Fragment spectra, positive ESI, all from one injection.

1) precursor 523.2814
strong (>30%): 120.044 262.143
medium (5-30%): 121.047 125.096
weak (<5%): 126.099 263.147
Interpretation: Best ion formula, uncertain: C30H39N2O6+. tR 644 s.
Peaks:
  262.143 C15H20NO3+
  125.096 C8H13O+
  120.044 C7H6NO+

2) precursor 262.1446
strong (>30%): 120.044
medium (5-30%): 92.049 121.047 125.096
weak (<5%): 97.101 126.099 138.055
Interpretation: Ion C15H20NO3+, likely [M+H]+ of C15H19NO3; structure open. Likely class: Benzene and substituted derivatives. tR 646 s.
Peaks:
  125.096 C8H13O+
  120.044 C7H6NO+
  92.049 C6H6N+

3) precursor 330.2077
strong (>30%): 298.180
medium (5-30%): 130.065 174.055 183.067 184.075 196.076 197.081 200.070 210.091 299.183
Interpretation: Ion C20H28NO3+, likely [M+H]+ of C20H27NO3; structure open. tR 650 s.
Peaks:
  298.180 C19H24NO2+ (CH4O lost)
  200.070 C12H10NO2+
  184.075 C12H10NO+
  174.055 C10H8NO2+
  130.065 C9H8N+
Structure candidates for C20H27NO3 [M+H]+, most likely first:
  CCCCCCCCCc1[nH]c2ccccc2c(=O)c1C(=O)OC (in silico), p=0.07
  CCCCCCCCCC(=O)c1c(C(=O)OC)[nH]c2ccccc12 (in silico), p=0.05
  none of these, p=0.88

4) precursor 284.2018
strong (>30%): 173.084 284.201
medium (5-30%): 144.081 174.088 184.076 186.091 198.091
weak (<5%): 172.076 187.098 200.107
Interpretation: Tentatively 3-methyl-2-[(E)-non-2-enyl]-1H-quinolin-4-one, CCCCCCC=CCc1[nH]c2ccccc2c(=O)c1C (C19H25NO, [M+H]+). Likely class: Quinolines and derivatives. tR 656 s.
Peaks:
  284.201 C19H26NO+ precursor
  200.107 C13H14NO+ (C6H12 lost)
  198.091 C13H12NO+ (C6H14 lost)
  186.091 C12H12NO+ (C7H14 lost)
  184.076 C12H10NO+
  172.076 C11H10NO+
  144.081 C10H10N+
Structure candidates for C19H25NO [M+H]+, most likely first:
  3-methyl-2-[(E)-non-2-enyl]-1H-quinolin-4-one, CCCCCCC=CCc1[nH]c2ccccc2c(=O)c1C, p=0.62
  2-methyl-3-[(Z)-non-2-enyl]-1H-quinolin-4-one, CCCCCCC=CCc1c(C)[nH]c2ccccc2c1=O, p=0.06
  none of these, p=0.32

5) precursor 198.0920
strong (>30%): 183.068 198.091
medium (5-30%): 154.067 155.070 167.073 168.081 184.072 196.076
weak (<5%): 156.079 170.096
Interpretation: Ion C13H12NO+, likely [M+H]+ of C13H11NO; structure open. tR 657 s.
Peaks:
  198.091 C13H12NO+ precursor
  170.096 C12H12N+ (CO lost)
  168.081 C12H10N+ (CH2O lost)
Structure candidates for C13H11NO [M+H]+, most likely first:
  2,10-dihydro-1H-acridin-9-one, O=c1c2c([nH]c3ccccc13)C=CCC2, p=0.10
  3-methyl-9H-carbazol-2-ol, Cc1cc2c(cc1O)[nH]c1ccccc12, p=0.03
  none of these, p=0.87

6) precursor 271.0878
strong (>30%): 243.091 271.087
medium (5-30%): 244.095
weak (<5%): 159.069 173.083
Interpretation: Best ion formula, uncertain: C18H11N2O+. tR 687 s.
Peaks:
  271.087 C18H11N2O+ precursor
  243.091 C17H11N2+ (CO lost)
Structure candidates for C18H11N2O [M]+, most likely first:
  Fascaplysin, O=C1c2ccccc2-[n+]2ccc3c([nH]c4ccccc43)c21, p=0.24
  none of these, p=0.76

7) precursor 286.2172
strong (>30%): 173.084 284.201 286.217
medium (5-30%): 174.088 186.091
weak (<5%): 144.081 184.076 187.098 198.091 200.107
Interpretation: [M+H]+ of C19H27NO, probably HMNQ, CCCCCCCCCc1[nH]c2ccccc2c(=O)c1C. tR 690 s.

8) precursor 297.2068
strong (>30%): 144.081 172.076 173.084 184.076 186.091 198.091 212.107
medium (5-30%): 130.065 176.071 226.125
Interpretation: By mass alone: 144.081 C10H10N+. Tentative formulas, best first: C18H25N4+ (67% of fragment height). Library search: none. tR 692 s.

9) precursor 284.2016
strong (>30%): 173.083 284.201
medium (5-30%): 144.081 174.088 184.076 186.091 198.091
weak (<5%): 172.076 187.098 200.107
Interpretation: Tentatively 3-methyl-2-[(E)-non-2-enyl]-1H-quinolin-4-one, CCCCCCC=CCc1[nH]c2ccccc2c(=O)c1C (C19H25NO, [M+H]+). tR 693 s.
Peaks:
  284.201 C19H26NO+ precursor
  200.107 C13H14NO+ (C6H12 lost)
  198.091 C13H12NO+ (C6H14 lost)
  186.091 C12H12NO+ (C7H14 lost)
  184.076 C12H10NO+
  172.076 C11H10NO+
  144.081 C10H10N+
Structure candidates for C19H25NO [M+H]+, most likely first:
  3-methyl-2-[(E)-non-2-enyl]-1H-quinolin-4-one, CCCCCCC=CCc1[nH]c2ccccc2c(=O)c1C, p=0.62
  2-methyl-3-[(Z)-non-2-enyl]-1H-quinolin-4-one, CCCCCCC=CCc1c(C)[nH]c2ccccc2c1=O, p=0.06
  none of these, p=0.32

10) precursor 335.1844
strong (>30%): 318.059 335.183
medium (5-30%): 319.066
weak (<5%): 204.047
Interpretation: Best ion formula, uncertain: C17H28NaO5+. Another ion of the same compound would help confirm this. tR 697 s.

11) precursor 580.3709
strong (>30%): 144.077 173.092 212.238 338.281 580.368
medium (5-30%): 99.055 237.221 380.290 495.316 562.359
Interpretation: Mass differences fit H2O to 562.359. By mass alone: 99.055 C4H7N2O+. Tentative formulas, best first: C29H50N5O7+ (92% of fragment height). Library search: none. tR 700 s.

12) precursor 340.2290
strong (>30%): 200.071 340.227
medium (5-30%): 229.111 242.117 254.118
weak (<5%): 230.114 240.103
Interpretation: Ion C22H30NO2+, likely [M+H]+ of C22H29NO2; structure open. tR 705 s.
Peaks:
  340.227 C22H30NO2+ precursor
  254.118 C16H16NO2+ (C6H14 lost)
  242.117 C15H16NO2+ (C7H14 lost)
  240.103 C15H14NO2+
  200.071 C12H10NO2+

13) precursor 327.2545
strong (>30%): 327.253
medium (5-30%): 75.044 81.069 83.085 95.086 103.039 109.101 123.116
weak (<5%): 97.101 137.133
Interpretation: Ion C19H35O4+, likely [M+H]+ of C19H34O4; structure open. tR 708 s.
Peaks:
  327.253 C19H35O4+ precursor
  137.133 C10H17+
  123.116 C9H15+
  109.101 C8H13+
  103.039 C4H7O3+
  97.101 C7H13+
  95.086 C7H11+
  83.085 C6H11+
  81.069 C6H9+
  75.044 C3H7O2+

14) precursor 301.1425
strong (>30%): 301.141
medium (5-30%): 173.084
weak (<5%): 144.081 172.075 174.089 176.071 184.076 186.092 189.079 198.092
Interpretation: Reads as calcium adduct ion (CaC10H26N2O4Na+). tR 751 s.

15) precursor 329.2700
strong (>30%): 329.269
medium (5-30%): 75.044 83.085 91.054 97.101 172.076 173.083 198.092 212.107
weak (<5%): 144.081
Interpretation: By mass alone: 144.081 C10H10N+, 97.101 C7H13+, 83.085 C6H11+, 75.044 C3H7O2+. Formula: undetermined. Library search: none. tR 768 s.

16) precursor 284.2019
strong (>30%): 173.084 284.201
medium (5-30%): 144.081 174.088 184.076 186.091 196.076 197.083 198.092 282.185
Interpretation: Tentatively 3-methyl-2-[(E)-non-2-enyl]-1H-quinolin-4-one, CCCCCCC=CCc1[nH]c2ccccc2c(=O)c1C (C19H25NO, [M+H]+). Likely class: Quinolines and derivatives. tR 777 s.
Peaks:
  284.201 C19H26NO+ precursor
  198.092 C13H12NO+ (C6H14 lost)
  186.091 C12H12NO+ (C7H14 lost)
  184.076 C12H10NO+
  144.081 C10H10N+
Structure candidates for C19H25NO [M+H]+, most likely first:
  3-methyl-2-[(E)-non-2-enyl]-1H-quinolin-4-one, CCCCCCC=CCc1[nH]c2ccccc2c(=O)c1C, p=0.60
  2-methyl-3-[(Z)-non-2-enyl]-1H-quinolin-4-one, CCCCCCC=CCc1c(C)[nH]c2ccccc2c1=O, p=0.06
  none of these, p=0.34

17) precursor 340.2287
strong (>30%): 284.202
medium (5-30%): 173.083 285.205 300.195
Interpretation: Ion C22H30NO2+, likely [M+H]+ of C22H29NO2; structure open. Likely class: Quinolines and derivatives. tR 778 s.
Peaks:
  300.195 C19H26NO2+ (C3H4 lost)
  284.202 C19H26NO+ (C3H4O lost)
Structure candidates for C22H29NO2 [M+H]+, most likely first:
  [3-methyl-2-[(E)-non-2-enyl]quinolin-4-yl] propanoate, CCCCCCC=CCc1nc2ccccc2c(OC(=O)CC)c1C, p=0.12
  C#CCOCCCCCCCCCc1cc(=O)c2ccccc2n1C (in silico), p=0.04
  none of these, p=0.84

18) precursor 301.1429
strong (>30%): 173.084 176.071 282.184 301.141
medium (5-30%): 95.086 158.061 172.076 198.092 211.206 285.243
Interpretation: Ion formula C16H22NaO4+; adduct and structure open. Another ion of the same compound would help confirm this. tR 782 s.

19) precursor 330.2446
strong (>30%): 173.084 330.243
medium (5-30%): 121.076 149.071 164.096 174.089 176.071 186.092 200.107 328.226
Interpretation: Best ion formula, uncertain: C21H32NO2+. tR 785 s.
Peaks:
  330.243 C21H32NO2+ precursor
  200.107 C13H14NO+
  186.092 C12H12NO+
  176.071 C10H10NO2+
Structure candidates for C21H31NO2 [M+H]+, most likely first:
  1-hydroxy-3-methyl-2-undecylquinolin-4-one, CCCCCCCCCCCc1c(C)c(=O)c2ccccc2n1O, p=0.33
  1-hydroxy-2-methyl-3-undecylquinolin-4-one, CCCCCCCCCCCc1c(C)n(O)c2ccccc2c1=O, p=0.07
  2-dodecyl-1-hydroxyquinolin-4-one, CCCCCCCCCCCCc1cc(=O)c2ccccc2n1O, p=0.05
  none of these, p=0.55

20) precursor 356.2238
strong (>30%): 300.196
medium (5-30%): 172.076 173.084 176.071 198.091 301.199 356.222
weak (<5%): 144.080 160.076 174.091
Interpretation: Best ion formula, uncertain: C22H30NO3+. tR 789 s.
Peaks:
  356.222 C22H30NO3+ precursor
  300.196 C19H26NO2+ (C3H4O lost)
  198.091 C13H12NO+
  176.071 C10H10NO2+
  174.091 C11H12NO+
  172.076 C11H10NO+

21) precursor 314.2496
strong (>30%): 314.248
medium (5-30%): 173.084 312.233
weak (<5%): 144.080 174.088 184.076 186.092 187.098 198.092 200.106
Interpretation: Likely 3-methyl-2-undecyl-1H-quinolin-4-one, CCCCCCCCCCCc1[nH]c2ccccc2c(=O)c1C or a close isomer (C21H31NO, [M+H]+). tR 789 s.
Peaks:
  314.248 C21H32NO+ precursor
  200.106 C13H14NO+
  186.092 C12H12NO+
  144.080 C10H10N+
Structure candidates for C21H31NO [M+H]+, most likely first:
  3-methyl-2-undecyl-1H-quinolin-4-one, CCCCCCCCCCCc1[nH]c2ccccc2c(=O)c1C, p=0.70
  none of these, p=0.30

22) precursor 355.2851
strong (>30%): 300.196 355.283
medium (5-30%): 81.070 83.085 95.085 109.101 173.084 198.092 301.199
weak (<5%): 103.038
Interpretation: Best ion formula, uncertain: C21H39O4+. This spectrum alone may not be enough to confirm it. Some main peaks are unassigned, so the spectrum may be mixed. tR 794 s.

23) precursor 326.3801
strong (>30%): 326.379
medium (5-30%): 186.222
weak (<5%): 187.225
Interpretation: [M]+ of C22H48N: Didecyl-dimethylammonium, CCCCCCCCCC[N+](C)(C)CCCCCCCCCC, or an isomer much like it. Likely class: Organonitrogen compounds. tR 810 s.
Peaks:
  326.379 C22H48N+ precursor
  186.222 C12H28N+
Structure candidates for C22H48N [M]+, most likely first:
  Didecyl-dimethylammonium, CCCCCCCCCC[N+](C)(C)CCCCCCCCCC, p=0.96
  none of these, p=0.04

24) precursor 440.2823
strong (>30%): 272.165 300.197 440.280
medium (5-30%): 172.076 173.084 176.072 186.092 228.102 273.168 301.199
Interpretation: [M+H]+ of C27H37NO4, probably CCN(CC)c1ccc(C(C2=C(O)CC(C)(C)CC2=O)C2C(=O)CC(C)(C)CC2=O)cc1. tR 824 s.
Peaks:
  440.280 C27H38NO4+ precursor
  300.197 C19H26NO2+
  272.165 C17H22NO2+
  228.102 C14H14NO2+
  186.092 C12H12NO+
  176.072 C10H10NO2+
  172.076 C11H10NO+
Structure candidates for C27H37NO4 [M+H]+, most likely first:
  CCN(CC)c1ccc(C(C2=C(O)CC(C)(C)CC2=O)C2C(=O)CC(C)(C)CC2=O)cc1, p=0.75
  none of these, p=0.25

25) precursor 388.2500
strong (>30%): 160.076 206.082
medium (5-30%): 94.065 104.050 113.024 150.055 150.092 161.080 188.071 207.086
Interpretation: Tentative formulas, best first: C23H34NO4+ (93% of fragment height). Assuming C23H34NO4+: main product ions: 206.082 C11H12NO3+, 188.071 C11H10NO2+, 160.076 C10H10NO+, 150.092 C9H12NO+, 150.055 C8H8NO2+, 113.024 C5H5O3+, 104.050 C7H6N+, 94.065 C6H8N+. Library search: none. tR 835 s.

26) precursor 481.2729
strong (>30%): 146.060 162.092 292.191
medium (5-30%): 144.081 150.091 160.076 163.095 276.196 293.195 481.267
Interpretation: Best ion formula, uncertain: C28H37N2O5+. tR 844 s.
Peaks:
  481.267 C28H37N2O5+ precursor
  292.191 C17H26NO3+
  276.196 C17H26NO2+
  162.092 C10H12NO+
  160.076 C10H10NO+
  150.091 C9H12NO+
  146.060 C9H8NO+
  144.081 C10H10N+

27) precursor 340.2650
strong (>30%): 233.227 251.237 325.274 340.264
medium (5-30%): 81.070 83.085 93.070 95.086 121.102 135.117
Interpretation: Ion C23H34NO+, likely [M+H]+ of C23H33NO; structure open. This scan alone may not settle the call. tR 855 s.
Peaks:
  340.264 C23H34NO+ precursor
  251.237 C17H31O+ (C6H3N lost)
  233.227 C17H29+
  135.117 C10H15+
  121.102 C9H13+
  95.086 C7H11+
  93.070 C7H9+
  83.085 C6H11+
  81.070 C6H9+
Structure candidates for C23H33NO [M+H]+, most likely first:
  1-methyl-2-[(Z)-tridec-3-enyl]quinolin-4-one, CCCCCCCCCC=CCCc1cc(=O)c2ccccc2n1C, p=0.30
  CCCCCCCCCCC=CCc1[nH]c2ccccc2c(=O)c1C (in silico), p=0.05
  1-methyl-8-[(E)-tridec-2-enyl]quinolin-4-one, CCCCCCCCCCC=CCc1cccc2c(=O)ccn(C)c12, p=0.04
  none of these, p=0.61

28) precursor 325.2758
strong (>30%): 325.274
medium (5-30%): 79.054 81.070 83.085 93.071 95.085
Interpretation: Ion C20H37O3+, likely [M+H]+ of C20H36O3; structure open. tR 865 s.
Peaks:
  325.274 C20H37O3+ precursor
  95.085 C7H11+
  93.071 C7H9+
  83.085 C6H11+
  81.070 C6H9+
  79.054 C6H7+

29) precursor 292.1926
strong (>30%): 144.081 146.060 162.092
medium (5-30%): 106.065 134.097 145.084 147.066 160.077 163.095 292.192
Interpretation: Ion C17H26NO3+, likely [M+H]+ of C17H25NO3; structure open. tR 873 s.
Peaks:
  292.192 C17H26NO3+ precursor
  162.092 C10H12NO+
  160.077 C10H10NO+
  146.060 C9H8NO+
  144.081 C10H10N+
  134.097 C9H12N+
  106.065 C7H8N+

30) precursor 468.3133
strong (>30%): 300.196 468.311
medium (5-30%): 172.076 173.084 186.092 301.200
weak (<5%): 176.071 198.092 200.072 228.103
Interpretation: Tentative formulas, best first: C29H42NO4+ (90% of fragment height). If right, neutral C29H41NO4, [M+H]+. Assuming C29H42NO4+: fragments: 300.196 C19H26NO2+, 228.103 C14H14NO2+, 200.072 C12H10NO2+, 198.092 C13H12NO+, 186.092 C12H12NO+, 172.076 C11H10NO+. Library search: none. tR 905 s.

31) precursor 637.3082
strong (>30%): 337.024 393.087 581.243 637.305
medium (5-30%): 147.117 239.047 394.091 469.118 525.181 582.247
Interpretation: Best ion formula, uncertain: C33H51O8P2+. tR 945 s.
Peaks:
  637.305 C33H51O8P2+ precursor
  581.243 C29H43O8P2+ (C4H8 lost)
  525.181 C25H35O8P2+
  469.118 C21H27O8P2+
  393.087 C15H23O8P2+
  239.047 C11H12O4P+
  147.117 C11H15+
Structure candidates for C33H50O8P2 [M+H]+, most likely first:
  CC(C)(C)c1ccc(OP2(=O)OCC3(CO2)COP(=O)(Oc2ccc(C(C)(C)C)cc2C(C)(C)C)OC3)c(C(C)(C)C)c1, p=0.47
  none of these, p=0.53

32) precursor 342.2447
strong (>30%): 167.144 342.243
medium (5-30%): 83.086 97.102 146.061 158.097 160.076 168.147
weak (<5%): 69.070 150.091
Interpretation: Ion C22H32NO2+, likely [M+H]+ of C22H31NO2; structure open. tR 949 s.
Peaks:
  342.243 C22H32NO2+ precursor
  167.144 C11H19O+
  160.076 C10H10NO+
  158.097 C11H12N+
  150.091 C9H12NO+
  146.061 C9H8NO+
  97.102 C7H13+
  83.086 C6H11+
  69.070 C5H9+

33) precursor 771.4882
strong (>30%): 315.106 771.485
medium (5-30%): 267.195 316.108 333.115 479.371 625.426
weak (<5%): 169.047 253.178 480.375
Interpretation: Ion C39H72NaO13+, likely [M+Na]+ of C39H72O13; structure open. tR 996 s.
Peaks:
  771.485 C39H72NaO13+ precursor
  625.426 C33H62NaO9+
  169.047 C6H10NaO4+
Structure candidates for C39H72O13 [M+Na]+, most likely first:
  CCCCCCCCCCCC(CC(=O)OC(CCCCCCCCCC)CC(=O)O)OC1OC(C)C(O)C(O)C1OC1OC(C)C(O)C(O)C1O (in silico), p=0.13
  CCCCCCCCCCCC(CC(=O)O)OC(=O)CC(CCCCCCCCCC)OC1OC(C)C(O)C(O)C1OC1OC(C)C(O)C(O)C1O (in silico), p=0.04
  none of these, p=0.83

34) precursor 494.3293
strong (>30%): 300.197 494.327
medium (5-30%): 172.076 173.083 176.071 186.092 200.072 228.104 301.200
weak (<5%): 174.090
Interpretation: Tentative formulas, best first: C28H48NO4S+ (100% of fragment height). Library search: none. tR 1000 s.

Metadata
Organism: Burkholderia thailandensis
Mass spectrometer: impact II
Preparation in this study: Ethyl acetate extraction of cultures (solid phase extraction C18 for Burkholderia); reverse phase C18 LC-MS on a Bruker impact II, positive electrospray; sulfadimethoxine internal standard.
Run details: material: bacterial culture extract; extract: ethyl acetate (100%)
Tags: microbeMAAST, Burkholderia, Virbrio
